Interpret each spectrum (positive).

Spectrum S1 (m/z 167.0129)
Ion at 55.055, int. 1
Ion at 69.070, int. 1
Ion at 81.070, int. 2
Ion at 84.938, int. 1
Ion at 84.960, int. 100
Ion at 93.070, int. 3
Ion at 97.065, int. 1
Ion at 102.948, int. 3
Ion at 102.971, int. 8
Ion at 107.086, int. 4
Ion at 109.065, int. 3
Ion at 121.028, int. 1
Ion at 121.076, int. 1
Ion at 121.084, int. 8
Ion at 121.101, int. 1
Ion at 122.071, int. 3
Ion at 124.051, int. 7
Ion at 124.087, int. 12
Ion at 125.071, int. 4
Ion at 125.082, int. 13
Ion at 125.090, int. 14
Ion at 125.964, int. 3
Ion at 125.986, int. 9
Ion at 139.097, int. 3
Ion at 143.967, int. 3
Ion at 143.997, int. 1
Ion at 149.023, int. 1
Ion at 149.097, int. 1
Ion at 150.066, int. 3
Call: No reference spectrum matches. No formula scored well. RT = 934 s

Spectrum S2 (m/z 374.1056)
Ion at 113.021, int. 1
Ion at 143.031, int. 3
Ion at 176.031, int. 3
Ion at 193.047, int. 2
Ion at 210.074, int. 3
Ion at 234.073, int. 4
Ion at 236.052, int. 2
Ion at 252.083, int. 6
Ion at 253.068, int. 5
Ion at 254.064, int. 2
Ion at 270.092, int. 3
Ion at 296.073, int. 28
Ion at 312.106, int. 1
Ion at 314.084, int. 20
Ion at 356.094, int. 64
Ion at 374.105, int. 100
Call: Ion C13H21NNaO10+, likely [M+Na]+ of C13H21NO10; structure open. RT = 934 s

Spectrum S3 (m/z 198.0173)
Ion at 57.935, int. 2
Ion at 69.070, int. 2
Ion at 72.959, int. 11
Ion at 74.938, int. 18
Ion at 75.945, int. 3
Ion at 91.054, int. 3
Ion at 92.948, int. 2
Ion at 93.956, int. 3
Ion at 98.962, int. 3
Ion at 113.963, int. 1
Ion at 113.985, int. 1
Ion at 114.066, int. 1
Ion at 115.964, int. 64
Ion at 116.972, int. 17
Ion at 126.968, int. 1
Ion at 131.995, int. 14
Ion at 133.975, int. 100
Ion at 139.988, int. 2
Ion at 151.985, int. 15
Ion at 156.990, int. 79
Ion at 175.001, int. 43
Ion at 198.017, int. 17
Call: Likely inorganic or metal-containing ion. Estimated probability 0.80. RT = 932 s

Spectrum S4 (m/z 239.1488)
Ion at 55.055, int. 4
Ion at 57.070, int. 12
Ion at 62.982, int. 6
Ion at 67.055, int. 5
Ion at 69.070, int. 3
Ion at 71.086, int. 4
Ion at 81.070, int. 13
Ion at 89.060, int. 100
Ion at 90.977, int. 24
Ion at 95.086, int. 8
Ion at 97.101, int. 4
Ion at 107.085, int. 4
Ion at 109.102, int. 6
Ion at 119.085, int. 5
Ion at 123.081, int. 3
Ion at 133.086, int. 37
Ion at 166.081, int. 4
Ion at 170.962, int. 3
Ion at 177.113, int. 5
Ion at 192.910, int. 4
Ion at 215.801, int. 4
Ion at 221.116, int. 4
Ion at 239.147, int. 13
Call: [M+H]+ of C10H22O6; probably pentaethylene glycol, OCCOCCOCCOCCOCCO or a near isomer. Likely class: Organooxygen compounds. Estimated probability 0.81. RT = 929 s.
Ranked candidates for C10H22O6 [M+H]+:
  pentaethylene glycol, OCCOCCOCCOCCOCCO, p=45%
  something else, p=55%
Peak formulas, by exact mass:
  239.147 = C10H23O6+ precursor
  177.113 = C8H17O4+ loss of C2H6O2
  133.086 = C6H13O3+ loss of C4H10O3
  119.085 = C9H11+ loss of CH12O6
  109.102 = C8H13+ loss of C2H10O6
  107.085 = C8H11+ loss of C2H12O6
  95.086 = C7H11+ loss of C3H12O6
  89.060 = C4H9O2+ loss of C6H14O4
  81.070 = C6H9+ loss of C4H14O6
  67.055 = C5H7+ loss of C5H16O6
  57.070 = C4H9+ loss of C6H14O6

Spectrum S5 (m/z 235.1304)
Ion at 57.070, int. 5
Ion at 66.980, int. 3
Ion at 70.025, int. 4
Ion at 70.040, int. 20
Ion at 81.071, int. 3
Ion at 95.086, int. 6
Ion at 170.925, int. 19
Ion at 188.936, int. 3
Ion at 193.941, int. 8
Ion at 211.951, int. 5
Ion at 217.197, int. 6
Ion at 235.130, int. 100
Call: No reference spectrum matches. No formula scored well. Small ions: 95.086 C7H11+, 70.040 C2H4N3+. RT = 929 s

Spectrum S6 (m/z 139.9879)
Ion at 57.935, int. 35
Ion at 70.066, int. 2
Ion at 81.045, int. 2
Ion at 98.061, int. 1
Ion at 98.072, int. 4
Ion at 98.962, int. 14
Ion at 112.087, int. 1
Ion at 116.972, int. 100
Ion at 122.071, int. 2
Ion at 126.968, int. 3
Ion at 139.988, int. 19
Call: Likely inorganic or metal-containing ion. Estimated probability 0.80. RT = 931 s

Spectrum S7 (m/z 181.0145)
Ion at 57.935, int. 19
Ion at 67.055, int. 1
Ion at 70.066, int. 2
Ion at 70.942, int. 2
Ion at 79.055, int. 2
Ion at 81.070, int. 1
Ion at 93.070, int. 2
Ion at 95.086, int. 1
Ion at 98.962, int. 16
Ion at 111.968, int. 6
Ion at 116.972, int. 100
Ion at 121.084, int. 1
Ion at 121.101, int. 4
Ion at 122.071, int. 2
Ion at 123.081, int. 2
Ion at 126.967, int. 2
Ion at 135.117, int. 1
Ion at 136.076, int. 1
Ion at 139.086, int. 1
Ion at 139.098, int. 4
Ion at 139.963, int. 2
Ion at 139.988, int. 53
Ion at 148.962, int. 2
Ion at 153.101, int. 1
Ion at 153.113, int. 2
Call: Likely inorganic or metal-containing ion. Estimated probability 0.80. RT = 932 s

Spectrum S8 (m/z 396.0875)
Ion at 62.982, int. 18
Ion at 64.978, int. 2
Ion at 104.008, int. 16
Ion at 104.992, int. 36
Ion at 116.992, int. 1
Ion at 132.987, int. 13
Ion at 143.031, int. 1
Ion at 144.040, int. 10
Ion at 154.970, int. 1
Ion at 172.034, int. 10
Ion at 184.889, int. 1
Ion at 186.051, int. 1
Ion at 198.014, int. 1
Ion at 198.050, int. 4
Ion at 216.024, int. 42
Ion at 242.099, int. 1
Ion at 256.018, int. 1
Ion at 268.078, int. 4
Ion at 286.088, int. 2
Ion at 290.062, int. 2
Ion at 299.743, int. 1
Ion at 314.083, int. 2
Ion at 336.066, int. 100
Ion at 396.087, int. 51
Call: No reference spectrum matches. No formula scored well. Losses from the precursor: C2H4O2 to 336.066, C6H12O6 to 216.024. RT = 930 s

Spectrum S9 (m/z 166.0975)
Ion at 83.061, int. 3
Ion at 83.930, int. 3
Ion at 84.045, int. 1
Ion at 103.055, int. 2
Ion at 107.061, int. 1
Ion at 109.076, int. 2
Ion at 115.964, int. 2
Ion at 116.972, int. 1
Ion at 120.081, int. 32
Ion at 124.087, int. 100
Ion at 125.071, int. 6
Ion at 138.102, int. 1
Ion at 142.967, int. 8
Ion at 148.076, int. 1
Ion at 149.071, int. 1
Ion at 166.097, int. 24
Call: Ion C8H12N3O+, likely [M+H]+ of C8H11N3O; structure open. Likely class: Organonitrogen compounds. Estimated probability 0.87. RT = 926 s.
Peak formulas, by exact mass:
  166.097 = C8H12N3O+ precursor
  125.071 = C6H9N2O+ loss of C2H3N
  124.087 = C6H10N3+ loss of C2H2O

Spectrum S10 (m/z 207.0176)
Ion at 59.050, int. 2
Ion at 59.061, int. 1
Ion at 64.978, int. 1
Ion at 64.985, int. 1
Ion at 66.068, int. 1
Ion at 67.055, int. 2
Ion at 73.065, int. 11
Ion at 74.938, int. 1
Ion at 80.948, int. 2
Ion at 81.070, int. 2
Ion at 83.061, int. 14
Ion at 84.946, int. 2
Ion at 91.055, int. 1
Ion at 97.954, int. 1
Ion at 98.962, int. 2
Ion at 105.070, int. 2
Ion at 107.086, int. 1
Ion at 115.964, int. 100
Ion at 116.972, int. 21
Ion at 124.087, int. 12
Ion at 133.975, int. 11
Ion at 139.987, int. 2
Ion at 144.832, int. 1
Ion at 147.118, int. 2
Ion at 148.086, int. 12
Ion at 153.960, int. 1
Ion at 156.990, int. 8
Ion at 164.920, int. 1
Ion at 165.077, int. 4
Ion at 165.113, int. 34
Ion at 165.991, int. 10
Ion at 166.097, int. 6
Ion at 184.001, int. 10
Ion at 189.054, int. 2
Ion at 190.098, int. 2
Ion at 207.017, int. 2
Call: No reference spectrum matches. No formula scored well. Small ions: 83.061 C4H7N2+. RT = 934 s

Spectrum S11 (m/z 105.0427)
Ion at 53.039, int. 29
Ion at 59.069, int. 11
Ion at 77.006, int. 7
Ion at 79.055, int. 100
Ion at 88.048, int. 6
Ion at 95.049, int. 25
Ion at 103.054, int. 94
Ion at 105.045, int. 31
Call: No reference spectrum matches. No formula scored well. RT = 927 s

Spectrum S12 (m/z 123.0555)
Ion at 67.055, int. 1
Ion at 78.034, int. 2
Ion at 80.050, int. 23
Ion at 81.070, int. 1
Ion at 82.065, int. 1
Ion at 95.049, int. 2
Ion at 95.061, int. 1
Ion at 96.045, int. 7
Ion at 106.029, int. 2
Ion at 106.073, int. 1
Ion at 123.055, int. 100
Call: Likely Nicotinamide, NC(=O)c1cccnc1 (C6H6N2O, [M+H]+). Likely class: Pyridines and derivatives. Estimated probability 0.88. RT = 925 s.
Ranked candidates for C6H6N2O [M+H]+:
  Nicotinamide, NC(=O)c1cccnc1, p=88%
  something else, p=12%
Peak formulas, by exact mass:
  123.055 = C6H7N2O+ precursor
  106.029 = C6H4NO+ loss of NH3
  96.045 = C5H6NO+ loss of HCN
  80.050 = C5H6N+ loss of HNCO
  78.034 = C5H4N+ loss of CH3NO

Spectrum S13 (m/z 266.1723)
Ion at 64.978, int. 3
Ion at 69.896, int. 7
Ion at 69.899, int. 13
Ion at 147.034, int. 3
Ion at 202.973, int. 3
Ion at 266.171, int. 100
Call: The ion is C13H25NNaO3+. This ion alone may not settle the call. RT = 926 s

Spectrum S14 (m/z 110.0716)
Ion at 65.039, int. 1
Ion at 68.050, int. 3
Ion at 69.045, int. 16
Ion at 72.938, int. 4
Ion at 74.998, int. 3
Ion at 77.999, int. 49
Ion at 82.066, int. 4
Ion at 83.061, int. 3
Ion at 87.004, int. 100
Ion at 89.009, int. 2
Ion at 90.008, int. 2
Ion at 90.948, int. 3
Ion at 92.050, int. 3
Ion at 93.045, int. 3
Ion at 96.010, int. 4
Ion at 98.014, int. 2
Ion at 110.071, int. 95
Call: Ion C5H8N3+, likely [M+H]+ of C5H7N3; structure open. Some main peaks are unassigned, so the spectrum may be mixed. RT = 931 s

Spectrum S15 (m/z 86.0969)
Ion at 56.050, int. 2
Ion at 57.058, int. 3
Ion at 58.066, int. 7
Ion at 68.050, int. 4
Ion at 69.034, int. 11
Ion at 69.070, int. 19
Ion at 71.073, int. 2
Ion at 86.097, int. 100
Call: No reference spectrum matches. No formula scored well. Losses from the precursor: NH3 to 69.070, C2H4 to 58.066. RT = 930 s

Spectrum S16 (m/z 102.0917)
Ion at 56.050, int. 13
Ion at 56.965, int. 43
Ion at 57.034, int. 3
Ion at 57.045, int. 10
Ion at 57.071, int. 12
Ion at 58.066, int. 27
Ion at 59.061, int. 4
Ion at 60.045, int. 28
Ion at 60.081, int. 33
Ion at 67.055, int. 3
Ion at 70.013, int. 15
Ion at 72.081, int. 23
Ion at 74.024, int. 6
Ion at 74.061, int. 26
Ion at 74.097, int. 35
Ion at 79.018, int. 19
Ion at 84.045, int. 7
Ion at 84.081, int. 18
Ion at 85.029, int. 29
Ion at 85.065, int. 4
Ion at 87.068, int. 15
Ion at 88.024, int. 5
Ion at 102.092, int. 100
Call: Best ion formula, uncertain: C5H12NO+. Estimated probability 0.77. RT = 928 s.
Peak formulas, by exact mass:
  102.092 = C5H12NO+ precursor
  85.065 = C5H9O+ loss of NH3
  84.081 = C5H10N+ loss of H2O
  74.097 = C4H12N+ loss of CO
  74.061 = C3H8NO+ loss of C2H4
  72.081 = C4H10N+ loss of CH2O
  67.055 = C5H7+ loss of H2O + NH3
  60.081 = C3H10N+ loss of C2H2O
  60.045 = C2H6NO+ loss of C3H6
  58.066 = C3H8N+ loss of C2H4O
  57.071 = C4H9+ loss of CH3NO
  57.034 = C3H5O+ loss of C2H7N
  56.050 = C3H6N+ loss of C2H6O

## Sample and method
Mass spectrometer: Q Exactive Plus
Sample: method: C8 reverse phase, positive mode ddMS2, Q Exactive Plus; run type: blank
Title: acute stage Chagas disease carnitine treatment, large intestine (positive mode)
